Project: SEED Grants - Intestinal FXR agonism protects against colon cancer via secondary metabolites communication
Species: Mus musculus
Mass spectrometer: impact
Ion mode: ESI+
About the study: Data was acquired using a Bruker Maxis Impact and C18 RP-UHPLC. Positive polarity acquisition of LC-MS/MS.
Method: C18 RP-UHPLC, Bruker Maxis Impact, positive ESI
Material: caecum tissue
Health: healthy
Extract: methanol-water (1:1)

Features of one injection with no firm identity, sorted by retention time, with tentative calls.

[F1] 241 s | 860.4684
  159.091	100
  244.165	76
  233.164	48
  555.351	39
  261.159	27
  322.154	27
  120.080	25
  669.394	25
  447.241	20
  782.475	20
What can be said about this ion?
By mass alone: 159.091 C10H11N2+, 120.080 C8H10N+. Often a marker: 159.091 (tryptophan immonium), 120.080 (phenylalanine immonium); isomers are possible.

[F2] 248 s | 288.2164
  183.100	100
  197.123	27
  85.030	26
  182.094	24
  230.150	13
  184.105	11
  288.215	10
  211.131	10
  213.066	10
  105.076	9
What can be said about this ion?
Ion formula probably C15H30NO4+. Some main peaks are unassigned, so the spectrum may be mixed.

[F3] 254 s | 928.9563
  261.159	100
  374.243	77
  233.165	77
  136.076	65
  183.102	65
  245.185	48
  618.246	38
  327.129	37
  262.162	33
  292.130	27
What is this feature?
By mass alone: 136.076 C8H10NO+. Often a marker: 136.076 (tyrosine immonium); isomers are possible.

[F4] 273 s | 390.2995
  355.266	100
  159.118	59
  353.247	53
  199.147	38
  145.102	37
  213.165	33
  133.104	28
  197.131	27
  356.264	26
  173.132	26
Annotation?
The ion is C24H40NO3+.

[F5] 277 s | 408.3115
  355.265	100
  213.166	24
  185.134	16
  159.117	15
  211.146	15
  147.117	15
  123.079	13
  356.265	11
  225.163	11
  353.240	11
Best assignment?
Ion formula probably C24H42NO4+.

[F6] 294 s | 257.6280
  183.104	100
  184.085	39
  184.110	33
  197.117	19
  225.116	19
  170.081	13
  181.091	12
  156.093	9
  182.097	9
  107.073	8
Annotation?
No confident match or formula.

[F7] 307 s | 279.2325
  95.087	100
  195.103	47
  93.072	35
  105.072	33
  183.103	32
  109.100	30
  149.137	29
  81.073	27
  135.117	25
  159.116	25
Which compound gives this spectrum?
Ion formula probably C18H31O2+. Some main peaks are unassigned, so the spectrum may be mixed.

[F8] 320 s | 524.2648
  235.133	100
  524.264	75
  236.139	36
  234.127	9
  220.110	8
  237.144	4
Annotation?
Ion formula probably C30H38NO7+. A better scan would help confirm this. Confidence 0.73.
Assigned peaks: m/z 524.264 C30H38NO7+ (precursor) | m/z 235.133 C14H19O3+ | m/z 234.127 C17H16N+

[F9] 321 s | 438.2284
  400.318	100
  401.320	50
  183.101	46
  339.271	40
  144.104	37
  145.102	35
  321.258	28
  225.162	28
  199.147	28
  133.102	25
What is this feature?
Unassigned.

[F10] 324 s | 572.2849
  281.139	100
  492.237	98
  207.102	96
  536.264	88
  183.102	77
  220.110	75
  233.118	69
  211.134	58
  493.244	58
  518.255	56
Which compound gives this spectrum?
Mass differences fit 2 H2O to 536.264, 3 H2O to 518.255.

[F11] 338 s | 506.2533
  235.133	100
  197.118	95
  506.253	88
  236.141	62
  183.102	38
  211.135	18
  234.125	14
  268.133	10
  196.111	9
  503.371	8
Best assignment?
Ion formula probably C30H36NO6+. Confidence 0.80.
Assigned peaks: m/z 506.253 C30H36NO6+ (precursor) | m/z 268.133 C17H18NO2+ | m/z 236.141 C14H20O3+• | m/z 235.133 C14H19O3+ | m/z 234.125 C14H18O3+• | m/z 211.135 C15H17N+• | m/z 197.118 C11H17O3+

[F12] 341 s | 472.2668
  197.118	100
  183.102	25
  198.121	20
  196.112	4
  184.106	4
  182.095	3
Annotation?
Ion formula probably C27H38NO6+. A better scan would help confirm this. Confidence 0.69.
Ranked candidates for C27H34O6 [M+NH4]+: C=C1CCC2C(C)(CO)C(O)CCC2(C)C1CC=C1C(=O)OCC1OC(=O)c1ccccc1 0.15 | not listed 0.85
Assigned peaks: m/z 197.118 C11H17O3+ | m/z 196.112 C14H14N+

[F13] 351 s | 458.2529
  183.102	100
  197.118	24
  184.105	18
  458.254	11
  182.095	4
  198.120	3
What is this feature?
Ion formula probably C26H36NO6+. A better scan would help confirm this. Confidence 0.75.

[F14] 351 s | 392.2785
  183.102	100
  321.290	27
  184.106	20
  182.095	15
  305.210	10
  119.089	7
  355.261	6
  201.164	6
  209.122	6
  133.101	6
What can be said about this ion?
Ion formula probably C23H38NO4+. Confidence 0.84.
Assigned peaks: m/z 305.210 C19H29O3+ loss of C4H9NO | m/z 201.164 C15H21+ | m/z 133.101 C10H13+

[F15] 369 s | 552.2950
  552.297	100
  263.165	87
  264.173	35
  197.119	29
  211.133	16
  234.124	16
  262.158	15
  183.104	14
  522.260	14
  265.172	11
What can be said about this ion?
Ion formula probably C32H42NO7+. Confidence 0.52.
Assigned peaks: m/z 552.297 C32H42NO7+ (precursor) | m/z 522.260 C31H38O7+• | m/z 264.173 C16H24O3+• | m/z 263.165 C16H23O3+ | m/z 211.133 C12H19O3+
